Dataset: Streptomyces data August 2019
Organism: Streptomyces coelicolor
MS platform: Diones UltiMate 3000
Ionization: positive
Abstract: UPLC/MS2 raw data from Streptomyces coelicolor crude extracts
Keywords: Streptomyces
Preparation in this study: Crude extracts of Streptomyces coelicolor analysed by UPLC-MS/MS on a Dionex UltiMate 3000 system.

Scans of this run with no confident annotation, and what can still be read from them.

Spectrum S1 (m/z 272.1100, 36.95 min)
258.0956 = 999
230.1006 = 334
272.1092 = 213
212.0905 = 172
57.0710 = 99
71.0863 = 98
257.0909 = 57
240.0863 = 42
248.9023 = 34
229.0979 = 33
Precursor loses C2H2O to 230.1006. By mass alone: 71.0863 C5H11+. Formula: undetermined. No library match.

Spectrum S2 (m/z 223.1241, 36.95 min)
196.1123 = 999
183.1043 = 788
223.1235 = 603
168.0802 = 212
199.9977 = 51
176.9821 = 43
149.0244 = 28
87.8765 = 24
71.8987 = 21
Composition C15H15N2+; not identified further. This scan alone may not settle the call.

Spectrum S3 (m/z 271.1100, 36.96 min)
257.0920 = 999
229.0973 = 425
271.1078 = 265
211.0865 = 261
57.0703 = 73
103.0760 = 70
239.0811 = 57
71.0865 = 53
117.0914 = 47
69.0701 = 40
By mass alone: 103.0760 C5H11O2+, 71.0865 C5H11+, 57.0703 C4H9+. Formula: undetermined. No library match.

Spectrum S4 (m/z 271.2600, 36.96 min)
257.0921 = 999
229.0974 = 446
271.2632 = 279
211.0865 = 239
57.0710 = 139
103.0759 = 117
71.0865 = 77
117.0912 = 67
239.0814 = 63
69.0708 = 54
By mass alone: 69.0708 C5H9+. Formula: undetermined. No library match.

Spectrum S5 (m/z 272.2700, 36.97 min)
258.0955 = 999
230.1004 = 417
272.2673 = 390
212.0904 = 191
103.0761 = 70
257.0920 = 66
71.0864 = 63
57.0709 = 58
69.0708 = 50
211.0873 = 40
By mass alone: 71.0864 C5H11+, 69.0708 C5H9+. Formula: undetermined. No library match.

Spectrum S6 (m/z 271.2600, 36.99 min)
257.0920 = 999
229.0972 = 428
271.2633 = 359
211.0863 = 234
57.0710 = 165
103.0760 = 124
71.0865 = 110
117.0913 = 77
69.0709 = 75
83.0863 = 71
Formula: undetermined. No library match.

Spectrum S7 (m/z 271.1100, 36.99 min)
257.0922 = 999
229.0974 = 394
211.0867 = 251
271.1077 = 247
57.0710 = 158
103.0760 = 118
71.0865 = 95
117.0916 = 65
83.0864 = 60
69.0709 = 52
Ion C15H15N2O3+, likely [M+H]+ of C15H14N2O3; structure open.

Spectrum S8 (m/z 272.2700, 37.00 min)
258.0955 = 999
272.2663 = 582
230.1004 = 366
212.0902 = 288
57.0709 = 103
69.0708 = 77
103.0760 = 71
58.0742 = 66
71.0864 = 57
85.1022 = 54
By mass alone: 85.1022 C6H13+, 71.0864 C5H11+, 69.0708 C5H9+. Formula: undetermined. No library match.

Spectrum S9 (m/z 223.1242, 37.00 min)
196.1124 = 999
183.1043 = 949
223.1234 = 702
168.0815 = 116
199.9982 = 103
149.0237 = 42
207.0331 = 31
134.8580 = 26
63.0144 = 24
Ion C15H15N2+, likely [M+H]+ of C15H14N2; structure open. This scan alone may not settle the call. (p = 0.82).
Peaks: 223.1234 = C15H15N2+ (precursor) | 196.1124 = C14H14N+ loss of HCN | 168.0815 = C12H10N+ loss of C3H5N
Ranked candidates for C15H14N2 [M+H]+: N#CCc1c2n(c3ccccc13)CCC1CC21 (10%) | something else (90%)

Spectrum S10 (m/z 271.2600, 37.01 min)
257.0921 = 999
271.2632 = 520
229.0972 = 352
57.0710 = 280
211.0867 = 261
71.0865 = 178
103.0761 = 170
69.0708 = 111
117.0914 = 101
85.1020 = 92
By mass alone: 69.0708 C5H9+. Formula: undetermined. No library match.

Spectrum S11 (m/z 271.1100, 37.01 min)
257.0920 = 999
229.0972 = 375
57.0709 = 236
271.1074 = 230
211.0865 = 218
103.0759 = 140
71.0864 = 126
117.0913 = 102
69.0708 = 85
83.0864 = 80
Ion C15H15N2O3+, likely [M+H]+ of C15H14N2O3; structure open.

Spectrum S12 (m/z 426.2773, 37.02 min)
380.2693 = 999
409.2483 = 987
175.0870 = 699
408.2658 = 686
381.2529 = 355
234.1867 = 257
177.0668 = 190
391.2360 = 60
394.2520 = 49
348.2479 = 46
Composition C25H36N3O3+; not identified further.

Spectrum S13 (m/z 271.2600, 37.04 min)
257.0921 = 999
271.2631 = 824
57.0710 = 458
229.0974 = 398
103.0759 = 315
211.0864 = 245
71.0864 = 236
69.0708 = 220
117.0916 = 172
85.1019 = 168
By mass alone: 71.0864 C5H11+, 69.0708 C5H9+. Formula: undetermined. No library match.

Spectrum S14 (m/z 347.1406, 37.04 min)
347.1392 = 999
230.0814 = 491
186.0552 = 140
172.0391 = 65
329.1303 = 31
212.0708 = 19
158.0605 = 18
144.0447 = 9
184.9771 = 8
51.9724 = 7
Ion C21H19N2O3+, likely [M+H]+ of C21H18N2O3; structure open.

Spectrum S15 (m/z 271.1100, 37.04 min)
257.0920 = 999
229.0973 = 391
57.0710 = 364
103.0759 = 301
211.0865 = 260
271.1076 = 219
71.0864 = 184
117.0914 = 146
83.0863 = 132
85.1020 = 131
By mass alone: 117.0914 C6H13O2+, 103.0759 C5H11O2+, 85.1020 C6H13+, 83.0863 C6H11+, 71.0864 C5H11+. Formula: undetermined. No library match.

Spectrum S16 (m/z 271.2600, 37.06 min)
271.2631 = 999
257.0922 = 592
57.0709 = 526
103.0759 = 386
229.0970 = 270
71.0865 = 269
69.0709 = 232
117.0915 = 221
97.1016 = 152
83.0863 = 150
By mass alone: 71.0865 C5H11+. Formula: undetermined. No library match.

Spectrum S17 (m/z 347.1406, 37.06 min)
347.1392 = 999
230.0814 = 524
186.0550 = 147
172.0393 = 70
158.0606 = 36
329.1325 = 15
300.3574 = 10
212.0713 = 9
Ion C21H19N2O3+, likely [M+H]+ of C21H18N2O3; structure open.

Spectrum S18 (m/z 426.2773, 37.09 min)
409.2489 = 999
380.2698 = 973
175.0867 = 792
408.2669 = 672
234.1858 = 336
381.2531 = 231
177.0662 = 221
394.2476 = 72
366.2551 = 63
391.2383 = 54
Composition C25H36N3O3+; not identified further.

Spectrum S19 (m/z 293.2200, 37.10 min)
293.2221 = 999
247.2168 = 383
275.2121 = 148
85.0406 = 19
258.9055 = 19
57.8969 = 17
Tentative composition C15H30N2NaO2+. (p = 0.64).
Peaks: 293.2221 = C15H30N2NaO2+ (precursor) | 247.2168 = C14H28N2Na+ loss of CH2O2 | 85.0406 = C3H5N2O+

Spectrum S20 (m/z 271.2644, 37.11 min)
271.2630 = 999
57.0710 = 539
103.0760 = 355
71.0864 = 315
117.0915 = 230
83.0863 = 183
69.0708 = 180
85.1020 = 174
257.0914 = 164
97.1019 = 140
By mass alone: 117.0915 C6H13O2+, 103.0760 C5H11O2+, 97.1019 C7H13+, 85.1020 C6H13+, 83.0863 C6H11+, 71.0864 C5H11+, 69.0708 C5H9+. Formula: undetermined. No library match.

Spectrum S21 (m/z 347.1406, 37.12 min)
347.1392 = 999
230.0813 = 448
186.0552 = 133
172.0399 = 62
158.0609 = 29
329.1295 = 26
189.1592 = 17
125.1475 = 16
Ion C21H19N2O3+, likely [M+H]+ of C21H18N2O3; structure open.

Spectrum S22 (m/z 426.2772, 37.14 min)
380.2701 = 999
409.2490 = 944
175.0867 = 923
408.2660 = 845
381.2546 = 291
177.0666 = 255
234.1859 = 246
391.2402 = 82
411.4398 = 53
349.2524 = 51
Composition C25H36N3O3+; not identified further. (p = 1.00).
Peaks: 408.2660 = C25H34N3O2+ loss of H2O | 391.2402 = C25H31N2O2+ loss of H2O + NH3 | 381.2546 = C24H33N2O2+ loss of CH3NO | 234.1859 = C15H24NO+ loss of C10H12N2O2 | 177.0666 = C9H9N2O2+ | 175.0867 = C10H11N2O+

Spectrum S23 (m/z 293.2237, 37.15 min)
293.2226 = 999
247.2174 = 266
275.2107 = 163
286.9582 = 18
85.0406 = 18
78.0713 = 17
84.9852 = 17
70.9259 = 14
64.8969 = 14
Ion C17H29N2O2+, likely [M+H]+ of C17H28N2O2; structure open. This scan alone may not settle the call. (p = 0.75).
Peaks: 293.2226 = C17H29N2O2+ (precursor) | 247.2174 = C16H27N2+ loss of CH2O2 | 85.0406 = C3H5N2O+

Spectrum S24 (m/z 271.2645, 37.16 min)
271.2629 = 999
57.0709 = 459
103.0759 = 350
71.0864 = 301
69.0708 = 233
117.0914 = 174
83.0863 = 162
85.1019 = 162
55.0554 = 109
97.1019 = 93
By mass alone: 117.0914 C6H13O2+, 103.0759 C5H11O2+, 97.1019 C7H13+, 85.1019 C6H13+, 83.0863 C6H11+, 71.0864 C5H11+. Formula: undetermined. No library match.

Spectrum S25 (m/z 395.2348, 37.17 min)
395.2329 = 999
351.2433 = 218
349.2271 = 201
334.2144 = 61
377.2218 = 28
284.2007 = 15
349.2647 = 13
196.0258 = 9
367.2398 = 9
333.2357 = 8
Composition C24H31N2O3+; not identified further. This scan alone may not settle the call.

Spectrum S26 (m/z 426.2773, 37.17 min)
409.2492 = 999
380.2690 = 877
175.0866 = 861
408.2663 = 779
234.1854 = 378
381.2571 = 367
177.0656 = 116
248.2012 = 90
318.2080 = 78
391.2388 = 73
Composition C25H36N3O3+; not identified further.

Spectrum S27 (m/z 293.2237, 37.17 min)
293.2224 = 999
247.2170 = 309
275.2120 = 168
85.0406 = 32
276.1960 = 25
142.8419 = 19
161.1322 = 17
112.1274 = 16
Composition C17H29N2O2+; not identified further. This scan alone may not settle the call.

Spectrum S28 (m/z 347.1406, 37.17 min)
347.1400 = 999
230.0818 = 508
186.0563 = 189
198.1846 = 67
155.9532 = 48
Ion C21H19N2O3+, likely [M+H]+ of C21H18N2O3; structure open. This scan alone may not settle the call. (p = 0.92).
Peaks: 347.1400 = C21H19N2O3+ (precursor) | 230.0818 = C13H12NO3+ loss of C8H7N | 186.0563 = C11H8NO2+ loss of C10H11NO

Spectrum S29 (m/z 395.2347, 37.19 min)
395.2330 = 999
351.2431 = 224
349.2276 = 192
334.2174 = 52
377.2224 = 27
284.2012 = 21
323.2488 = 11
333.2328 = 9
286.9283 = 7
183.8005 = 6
Composition C24H31N2O3+; not identified further. This scan alone may not settle the call.

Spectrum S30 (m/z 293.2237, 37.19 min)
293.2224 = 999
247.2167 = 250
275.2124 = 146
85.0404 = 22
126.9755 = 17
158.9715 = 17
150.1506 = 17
Composition C17H29N2O2+; not identified further. This scan alone may not settle the call.

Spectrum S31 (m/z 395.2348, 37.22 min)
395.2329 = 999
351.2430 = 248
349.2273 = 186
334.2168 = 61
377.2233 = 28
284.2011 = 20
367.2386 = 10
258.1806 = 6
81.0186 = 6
Composition C24H31N2O3+; not identified further. This scan alone may not settle the call.

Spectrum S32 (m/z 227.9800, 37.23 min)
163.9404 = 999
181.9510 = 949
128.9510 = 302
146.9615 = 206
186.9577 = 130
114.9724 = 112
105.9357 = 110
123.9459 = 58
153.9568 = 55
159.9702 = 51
Likely inorganic or metal-containing ion. (p = 0.80)

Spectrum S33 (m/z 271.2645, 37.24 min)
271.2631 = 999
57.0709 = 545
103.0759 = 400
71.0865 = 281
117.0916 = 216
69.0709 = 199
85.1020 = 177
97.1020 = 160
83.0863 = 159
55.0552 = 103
By mass alone: 117.0916 C6H13O2+, 103.0759 C5H11O2+, 97.1020 C7H13+, 85.1020 C6H13+, 83.0863 C6H11+, 71.0865 C5H11+. Formula: undetermined. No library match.

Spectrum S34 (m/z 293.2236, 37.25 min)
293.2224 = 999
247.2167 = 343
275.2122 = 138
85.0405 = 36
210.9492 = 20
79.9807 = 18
Composition C17H29N2O2+; not identified further. This scan alone may not settle the call.
